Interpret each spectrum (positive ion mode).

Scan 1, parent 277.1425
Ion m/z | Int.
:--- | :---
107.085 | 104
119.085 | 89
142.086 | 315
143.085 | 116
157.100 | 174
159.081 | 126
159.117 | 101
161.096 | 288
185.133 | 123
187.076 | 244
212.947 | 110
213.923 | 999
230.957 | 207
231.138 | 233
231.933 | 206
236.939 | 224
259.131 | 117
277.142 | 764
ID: Best ion formula, uncertain: C16H21O4+. Retention time: 6.4 min.

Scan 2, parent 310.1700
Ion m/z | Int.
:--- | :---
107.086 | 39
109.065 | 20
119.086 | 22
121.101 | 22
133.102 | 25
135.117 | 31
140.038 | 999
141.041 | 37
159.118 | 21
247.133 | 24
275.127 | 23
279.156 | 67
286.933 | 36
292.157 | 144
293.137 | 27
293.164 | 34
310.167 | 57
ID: Ranked ion formulas (unconfirmed): C13H28NO5S+ 0.39. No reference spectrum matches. Retention time: 6.4 min.

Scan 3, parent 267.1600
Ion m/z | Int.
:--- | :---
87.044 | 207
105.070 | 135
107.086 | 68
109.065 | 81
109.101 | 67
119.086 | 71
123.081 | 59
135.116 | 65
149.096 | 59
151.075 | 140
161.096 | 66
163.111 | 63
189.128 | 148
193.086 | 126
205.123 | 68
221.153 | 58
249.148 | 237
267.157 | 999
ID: Ranked ion formulas (unconfirmed): C15H23O4+ 0.90. Assuming C15H23O4+: main product ions: 249.148 C15H21O3+, 221.153 C14H21O2+, 205.123 C13H17O2+, 193.086 C11H13O3+, 189.128 C13H17O+, 163.111 C11H15O+, 161.096 C11H13O+, 151.075 C9H11O2+, 149.096 C10H13O+, 135.116 C10H15+, 123.081 C8H11O+, 119.086 C9H11+, 109.101 C8H13+, 109.065 C7H9O+, 107.086 C8H11+, 105.070 C8H9+, 87.044 C4H7O2+. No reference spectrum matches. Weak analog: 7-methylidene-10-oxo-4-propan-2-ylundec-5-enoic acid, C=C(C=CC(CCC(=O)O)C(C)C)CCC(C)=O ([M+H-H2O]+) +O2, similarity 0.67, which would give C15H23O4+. Retention time: 6.4 min.

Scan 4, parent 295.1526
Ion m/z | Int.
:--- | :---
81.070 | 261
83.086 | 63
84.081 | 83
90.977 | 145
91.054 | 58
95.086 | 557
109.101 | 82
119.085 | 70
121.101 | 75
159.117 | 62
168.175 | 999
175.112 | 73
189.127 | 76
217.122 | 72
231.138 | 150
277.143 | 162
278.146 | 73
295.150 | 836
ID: Precursor loses H2O to 277.143, CH2O2 + H2O to 231.138. Fragments with one fitting formula: 159.117 C12H15+, 121.101 C9H13+, 119.085 C9H11+, 109.101 C8H13+, 95.086 C7H11+, 91.054 C7H7+, 84.081 C5H10N+, 83.086 C6H11+, 81.070 C6H9+. Formula: undetermined. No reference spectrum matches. Retention time: 6.5 min.

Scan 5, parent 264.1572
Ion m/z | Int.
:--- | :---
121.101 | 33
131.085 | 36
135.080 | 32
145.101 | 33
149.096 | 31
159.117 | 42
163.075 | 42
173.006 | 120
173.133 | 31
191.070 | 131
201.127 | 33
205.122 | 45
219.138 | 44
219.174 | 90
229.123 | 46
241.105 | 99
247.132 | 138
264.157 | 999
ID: Precursor loses NH3 to 247.132. Fragments with one fitting formula: 121.101 C9H13+. Formula: undetermined. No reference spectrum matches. Retention time: 6.5 min.

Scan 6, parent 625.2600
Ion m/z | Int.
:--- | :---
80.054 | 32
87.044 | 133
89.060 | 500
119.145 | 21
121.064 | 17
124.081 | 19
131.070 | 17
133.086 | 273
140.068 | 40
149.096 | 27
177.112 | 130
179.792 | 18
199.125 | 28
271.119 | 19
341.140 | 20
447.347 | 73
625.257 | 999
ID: Fragments with one fitting formula: 89.060 C4H9O2+, 87.044 C4H7O2+. Formula: undetermined. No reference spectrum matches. Retention time: 6.5 min.

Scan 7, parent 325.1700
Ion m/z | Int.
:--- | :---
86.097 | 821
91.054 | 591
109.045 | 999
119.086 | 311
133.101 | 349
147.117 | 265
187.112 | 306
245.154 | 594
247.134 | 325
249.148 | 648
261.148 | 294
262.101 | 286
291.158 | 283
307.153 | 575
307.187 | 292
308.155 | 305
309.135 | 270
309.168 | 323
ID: Fragments with one fitting formula: 147.117 C11H15+, 133.101 C10H13+, 119.086 C9H11+, 91.054 C7H7+, 86.097 C5H12N+. Formula: undetermined. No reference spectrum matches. Retention time: 6.5 min.

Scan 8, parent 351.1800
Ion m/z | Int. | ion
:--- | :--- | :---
90.977 | 223 | 
151.075 | 204 | C9H11O2+
157.101 | 288 | C12H13+
171.117 | 238 | C13H15+
185.133 | 229 | C14H17+
245.154 | 248 | C16H21O2+
271.169 | 286 | C18H23O2+ (loss of CH4O4)
287.164 | 351 | C18H23O3+ (loss of CH2O2 + H2O)
289.143 | 300 | C17H21O4+ (loss of C2H6O2)
305.137 | 237 | C17H21O5+ (loss of C2H6O)
307.190 | 304 | C18H27O4+ (loss of CO2)
315.159 | 301 | C19H23O4+ (loss of 2 H2O)
317.139 | 248 | C18H21O5+ (loss of CH6O)
317.174 | 283 | 
333.170 | 328 | C19H25O5+ (loss of H2O)
335.154 | 382 | 
335.183 | 396 | 
351.178 | 999 | precursor
ID: Ion C19H27O6+, likely [M+H]+ of C19H26O6; structure open. Confidence 0.80. Retention time: 6.5 min.

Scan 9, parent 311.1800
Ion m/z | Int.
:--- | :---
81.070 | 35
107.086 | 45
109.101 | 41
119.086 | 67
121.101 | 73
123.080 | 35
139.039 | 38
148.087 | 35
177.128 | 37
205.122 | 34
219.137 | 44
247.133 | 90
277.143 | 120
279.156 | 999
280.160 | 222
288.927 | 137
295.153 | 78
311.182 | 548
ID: Fragments with one fitting formula: 121.101 C9H13+, 119.086 C9H11+. Ranked ion formulas (unconfirmed): C12H27N2O7+ 0.13. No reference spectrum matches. Retention time: 6.5 min.

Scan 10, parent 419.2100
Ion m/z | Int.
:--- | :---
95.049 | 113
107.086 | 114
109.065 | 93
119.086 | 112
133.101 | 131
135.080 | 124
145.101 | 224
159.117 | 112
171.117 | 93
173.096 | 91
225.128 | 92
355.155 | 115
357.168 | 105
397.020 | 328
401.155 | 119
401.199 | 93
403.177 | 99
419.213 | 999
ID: Precursor loses H2O to 401.199. Fragments with one fitting formula: 171.117 C13H15+, 159.117 C12H15+, 145.101 C11H13+, 133.101 C10H13+, 119.086 C9H11+, 107.086 C8H11+. Formula: undetermined. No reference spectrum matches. Retention time: 6.5 min.

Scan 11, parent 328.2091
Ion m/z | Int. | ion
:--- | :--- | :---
81.070 | 349 | C6H9+
93.070 | 365 | C7H9+
95.049 | 282 | C6H7O+
95.085 | 410 | C7H11+
98.984 | 778 | 
99.044 | 266 | C5H7O2+
107.086 | 435 | C8H11+
119.085 | 354 | C9H11+
133.101 | 284 | C10H13+
147.081 | 334 | C10H11O+
155.106 | 999 | C9H15O2+
159.117 | 269 | C12H15+
171.116 | 330 | C13H15+
182.190 | 432 | C12H24N+
187.112 | 313 | 
247.132 | 311 | C15H19O3+ (loss of C2H11NO2)
287.125 | 423 | 
311.154 | 267 | 
ID: Best ion formula, uncertain: C17H30NO5+. This scan alone may not settle the call. Confidence 0.68. Retention time: 6.6 min.

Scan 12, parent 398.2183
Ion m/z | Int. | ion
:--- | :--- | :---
101.060 | 234 | C5H9O2+
107.085 | 232 | C8H11+
109.101 | 358 | C8H13+
111.044 | 438 | C6H7O2+
111.080 | 210 | C7H11O+
129.055 | 389 | C6H9O3+
133.101 | 414 | C10H13+
299.164 | 230 | C19H23O3+ (loss of CH9NO4)
317.141 | 199 | C18H21O5+ (loss of C2H11NO2)
317.175 | 878 | C19H25O4+ (loss of CH7NO3)
321.170 | 199 | C18H25O5+ (loss of C2H7NO2)
335.186 | 236 | C19H27O5+ (loss of CH5NO2)
345.170 | 999 | C20H25O5+ (loss of 2 H2O + NH3)
357.169 | 226 | 
363.143 | 478 | 
363.182 | 976 | C20H27O6+ (loss of H2O + NH3)
381.151 | 233 | 
381.196 | 214 | 
ID: Best ion formula, uncertain: C20H32NO7+. Confidence 0.80. Retention time: 6.6 min.

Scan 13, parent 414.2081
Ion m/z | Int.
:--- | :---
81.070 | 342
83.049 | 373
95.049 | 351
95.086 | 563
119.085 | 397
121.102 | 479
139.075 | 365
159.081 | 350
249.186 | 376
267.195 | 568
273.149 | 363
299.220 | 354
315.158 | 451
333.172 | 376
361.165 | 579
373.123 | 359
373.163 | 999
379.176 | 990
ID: Fragments with one fitting formula: 121.102 C9H13+, 119.085 C9H11+, 95.086 C7H11+, 81.070 C6H9+. Formula: undetermined. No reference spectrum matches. Retention time: 6.6 min.

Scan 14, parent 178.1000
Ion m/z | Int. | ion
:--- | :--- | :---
79.054 | 38 | 
81.070 | 42 | C6H9+ (loss of C2H8ClNO)
83.086 | 405 | C6H11+ (loss of C2H6ClNO)
84.089 | 38 | 
86.060 | 98 | C4H8NO+ (loss of C4H9Cl)
91.054 | 289 | 
97.101 | 547 | C7H13+ (loss of CH4ClNO)
98.105 | 67 | 
100.076 | 64 | C5H10NO+ (loss of C3H7Cl)
100.112 | 86 | C6H14N+ (loss of C2H3ClO)
107.086 | 91 | 
119.049 | 999 | 
120.052 | 100 | 
125.096 | 283 | 
126.099 | 34 | 
133.101 | 33 | 
142.122 | 71 | C8H16NO+ (loss of HCl)
178.099 | 924 | precursor
ID: Tentatively 8-chlorooctanamide, NC(=O)CCCCCCCCl (C8H16ClNO, [M+H]+). Confidence 0.52. Retention time: 6.6 min.
Possible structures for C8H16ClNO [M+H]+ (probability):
  0.52 8-chlorooctanamide, NC(=O)CCCCCCCCl
  0.48 none of these

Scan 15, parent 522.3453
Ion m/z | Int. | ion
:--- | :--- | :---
81.070 | 76 | C6H9+
87.044 | 75 | C4H7O2+
89.060 | 226 | 
93.070 | 112 | C7H9+
95.086 | 72 | C7H11+
110.097 | 738 | C7H12N+
119.086 | 58 | C9H11+
121.101 | 56 | C9H13+
133.086 | 107 | 
137.059 | 53 | C8H9O2+
140.068 | 77 | 
215.105 | 61 | 
227.144 | 55 | C16H19O+
447.347 | 90 | C28H47O4+ (loss of CHNO3)
486.326 | 105 | 
504.332 | 489 | C29H46NO6+ (loss of H2O)
505.333 | 176 | 
522.343 | 999 | precursor
ID: Best ion formula, uncertain: C29H48NO7+. This scan alone may not settle the call. Confidence 0.72. Retention time: 6.6 min.

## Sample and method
Source given for the study: environmental samples
Mass spectrometer: Q Exactive
Preparation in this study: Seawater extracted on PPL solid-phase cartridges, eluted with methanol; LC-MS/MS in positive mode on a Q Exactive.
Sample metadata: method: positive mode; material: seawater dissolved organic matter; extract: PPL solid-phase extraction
Title: Marine DOM Hawaii K-Bay Survey
